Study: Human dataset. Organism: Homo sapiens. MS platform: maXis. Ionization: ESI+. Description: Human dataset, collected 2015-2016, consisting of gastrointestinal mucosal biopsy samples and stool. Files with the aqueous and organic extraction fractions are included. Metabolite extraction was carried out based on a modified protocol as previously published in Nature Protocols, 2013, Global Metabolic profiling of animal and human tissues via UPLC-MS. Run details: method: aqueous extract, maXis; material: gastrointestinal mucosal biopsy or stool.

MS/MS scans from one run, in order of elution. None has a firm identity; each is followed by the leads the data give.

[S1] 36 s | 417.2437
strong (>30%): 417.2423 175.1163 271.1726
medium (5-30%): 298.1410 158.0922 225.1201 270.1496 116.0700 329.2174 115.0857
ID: C17H33N6O6+; most likely C17H32N6O6 as [M+H]+. No structure assigned. Class: Polypeptides. A better scan would help confirm this. Estimated probability 0.90.

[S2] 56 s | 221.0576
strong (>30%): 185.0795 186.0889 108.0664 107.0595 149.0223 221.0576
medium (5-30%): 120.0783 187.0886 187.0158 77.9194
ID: The ion is C10H10ClN4+. A better scan would help confirm this. Much of the strong signal is not assigned to this ion.

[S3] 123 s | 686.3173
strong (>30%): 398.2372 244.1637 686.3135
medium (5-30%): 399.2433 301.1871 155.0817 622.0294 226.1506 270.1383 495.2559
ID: C29H48N7O10S+; most likely C29H47N7O10S as [M+H]+. No structure assigned. A better scan would help confirm this. Estimated probability 0.84.
Candidates for C29H47N7O10S [M+H]+, with the chance of each: CSCCC(NC(C)=O)C(=O)NC(CC(=O)O)C(=O)N1CCCC1C(=O)NCC(=O)N1CCCC1C(=O)NC(CCCCN)C(=O)O (in silico) 17%; something else 83%

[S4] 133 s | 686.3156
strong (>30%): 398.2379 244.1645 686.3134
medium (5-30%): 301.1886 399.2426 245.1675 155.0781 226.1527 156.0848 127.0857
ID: Assigned ions: 301.1886 C18H25N2O2+, 244.1645 C11H22N3O3+, 127.0857 C6H11N2O+. C29H48N7O10S+; most likely C29H47N7O10S as [M+H]+. No structure assigned. Class: Polypeptides. Estimated probability 0.89.
Candidates for C29H47N7O10S [M+H]+, with the chance of each: CSCCC(NC(C)=O)C(=O)NC(CC(=O)O)C(=O)N1CCCC1C(=O)NCC(=O)N1CCCC1C(=O)NC(CCCCN)C(=O)O (in silico) 21%; something else 79%

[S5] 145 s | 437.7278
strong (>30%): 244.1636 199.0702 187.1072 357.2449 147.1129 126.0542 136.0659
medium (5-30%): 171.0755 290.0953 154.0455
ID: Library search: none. No formula scored well.

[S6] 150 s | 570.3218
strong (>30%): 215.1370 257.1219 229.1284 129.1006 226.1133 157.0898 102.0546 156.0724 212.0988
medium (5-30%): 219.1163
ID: Best ion formula, uncertain: C25H44N7O8+. A better scan would help confirm this. Estimated probability 0.55.

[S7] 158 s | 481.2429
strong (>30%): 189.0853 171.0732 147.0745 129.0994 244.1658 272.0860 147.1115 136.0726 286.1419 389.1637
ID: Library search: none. No formula scored well. Fragments with one fitting formula: 147.1115 C6H15N2O2+, 147.0745 C5H11N2O3+.

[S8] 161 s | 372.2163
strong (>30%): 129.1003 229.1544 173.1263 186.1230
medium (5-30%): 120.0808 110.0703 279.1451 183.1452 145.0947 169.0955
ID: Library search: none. No formula scored well.

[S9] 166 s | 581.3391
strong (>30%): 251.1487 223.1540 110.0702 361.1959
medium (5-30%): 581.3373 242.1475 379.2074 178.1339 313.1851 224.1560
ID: Main product ions: 242.1475 C11H20N3O3+, 178.1339 C10H16N3+, 110.0702 C5H8N3+. C26H45N8O7+; most likely C26H44N8O7 as [M+H]+. No structure assigned. Class: Polypeptides. Estimated probability 0.89.
Candidates for C26H44N8O7 [M+H]+, with the chance of each: CC(C)CC(NC(=O)C(N)Cc1cnc[nH]1)C(=O)NC(CCC(N)=O)C(=O)NC(CC(C)C)C(=O)NC(C)C(=O)O (in silico) 8%; CC(C)CC(N)C(=O)NC(Cc1cnc[nH]1)C(=O)NC(CCC(N)=O)C(=O)NC(CC(C)C)C(=O)NC(C)C(=O)O (in silico) 4%; something else 88%

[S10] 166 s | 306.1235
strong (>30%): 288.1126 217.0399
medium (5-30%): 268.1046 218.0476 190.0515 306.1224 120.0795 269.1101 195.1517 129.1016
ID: Peaks explained: 288.1126 C18H14N3O+, 268.1046 C15H14N3O2+. Best ion formula, uncertain: C18H16N3O2+. Estimated probability 0.54.

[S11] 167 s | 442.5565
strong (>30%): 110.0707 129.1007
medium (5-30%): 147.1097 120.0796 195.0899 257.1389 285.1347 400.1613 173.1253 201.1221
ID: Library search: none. No formula scored well.

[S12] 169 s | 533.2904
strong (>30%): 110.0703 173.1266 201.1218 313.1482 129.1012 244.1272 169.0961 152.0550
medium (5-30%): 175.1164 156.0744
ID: Best ion formula, uncertain: C22H41N6O9+. A better scan would help confirm this. Estimated probability 0.66.

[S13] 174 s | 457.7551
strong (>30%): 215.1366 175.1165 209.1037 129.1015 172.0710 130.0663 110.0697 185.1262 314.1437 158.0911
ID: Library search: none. No formula scored well.

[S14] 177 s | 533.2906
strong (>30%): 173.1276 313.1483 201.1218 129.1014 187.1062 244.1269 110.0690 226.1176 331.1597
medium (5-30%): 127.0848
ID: Fragment formulas: 201.1218 C9H17N2O3+, 173.1276 C8H17N2O2+. C22H41N6O9+; most likely C22H40N6O9 as [M+H]+. No structure assigned. Estimated probability 0.71.

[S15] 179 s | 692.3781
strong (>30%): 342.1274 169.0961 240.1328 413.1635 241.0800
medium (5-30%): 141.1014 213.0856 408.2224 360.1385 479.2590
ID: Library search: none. No formula scored well.

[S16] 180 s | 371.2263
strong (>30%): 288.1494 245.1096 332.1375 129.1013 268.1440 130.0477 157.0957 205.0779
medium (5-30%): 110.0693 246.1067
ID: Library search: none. No formula scored well.

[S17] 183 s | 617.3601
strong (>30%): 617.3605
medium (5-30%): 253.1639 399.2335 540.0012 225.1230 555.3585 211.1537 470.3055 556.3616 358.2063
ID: Fragments: 555.3585 C25H47N8O6+, 225.1230 C11H17N2O3+, 211.1537 C10H19N4O+. Best ion formula, uncertain: C26H49N8O9+. Estimated probability 0.68.

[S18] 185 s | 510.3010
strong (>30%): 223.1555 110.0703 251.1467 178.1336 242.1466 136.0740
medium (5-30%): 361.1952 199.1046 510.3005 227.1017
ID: C23H40N7O6+; most likely C23H39N7O6 as [M+H]+. No structure assigned. A better scan would help confirm this. Estimated probability 0.82.

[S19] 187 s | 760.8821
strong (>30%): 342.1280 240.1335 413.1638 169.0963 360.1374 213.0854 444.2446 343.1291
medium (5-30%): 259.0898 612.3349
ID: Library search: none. No formula scored well.

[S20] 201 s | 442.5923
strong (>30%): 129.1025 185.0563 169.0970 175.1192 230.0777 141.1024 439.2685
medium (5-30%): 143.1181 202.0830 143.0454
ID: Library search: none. No formula scored well. Fragments with one fitting formula: 143.1181 C7H15N2O+, 141.1024 C7H13N2O+.

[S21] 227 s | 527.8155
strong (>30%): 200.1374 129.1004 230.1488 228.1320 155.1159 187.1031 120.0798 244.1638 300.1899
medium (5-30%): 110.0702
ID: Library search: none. No formula scored well.

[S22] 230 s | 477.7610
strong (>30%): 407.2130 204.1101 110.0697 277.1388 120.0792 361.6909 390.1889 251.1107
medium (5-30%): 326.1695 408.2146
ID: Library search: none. No formula scored well.

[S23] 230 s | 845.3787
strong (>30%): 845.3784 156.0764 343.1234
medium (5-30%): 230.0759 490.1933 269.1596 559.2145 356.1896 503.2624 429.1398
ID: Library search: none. No formula scored well.

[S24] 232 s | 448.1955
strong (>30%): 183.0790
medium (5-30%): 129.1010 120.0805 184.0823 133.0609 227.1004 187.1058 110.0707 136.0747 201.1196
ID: Main product ions: 183.0790 C13H11O+, 136.0747 C8H10NO+. Best ion formula, uncertain: C23H30NO8+. Estimated probability 0.55.

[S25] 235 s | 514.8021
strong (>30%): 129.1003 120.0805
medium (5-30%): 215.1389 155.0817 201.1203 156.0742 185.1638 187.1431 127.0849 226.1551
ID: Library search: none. No formula scored well.

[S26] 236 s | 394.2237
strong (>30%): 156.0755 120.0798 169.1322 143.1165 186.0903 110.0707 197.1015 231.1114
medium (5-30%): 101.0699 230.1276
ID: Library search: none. No formula scored well. Fragments with one fitting formula: 101.0699 C4H9N2O+.

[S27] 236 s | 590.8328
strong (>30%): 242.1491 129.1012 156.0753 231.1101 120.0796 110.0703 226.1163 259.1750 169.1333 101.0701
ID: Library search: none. No formula scored well. Fragments with one fitting formula: 169.1333 C9H17N2O+, 101.0701 C4H9N2O+.

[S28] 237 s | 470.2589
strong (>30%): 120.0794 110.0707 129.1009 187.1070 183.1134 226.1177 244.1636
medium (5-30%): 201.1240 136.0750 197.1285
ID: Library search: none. No formula scored well.

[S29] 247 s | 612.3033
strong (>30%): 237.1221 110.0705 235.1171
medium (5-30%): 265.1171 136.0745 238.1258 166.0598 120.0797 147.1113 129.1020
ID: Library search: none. No formula scored well. Fragments with one fitting formula: 147.1113 C6H15N2O2+.

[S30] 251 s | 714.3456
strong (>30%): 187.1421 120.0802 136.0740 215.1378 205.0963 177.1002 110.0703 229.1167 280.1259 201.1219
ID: C34H48N7O10+; most likely C34H47N7O10 as [M+H]+. No structure assigned. A better scan would help confirm this. Estimated probability 0.90.
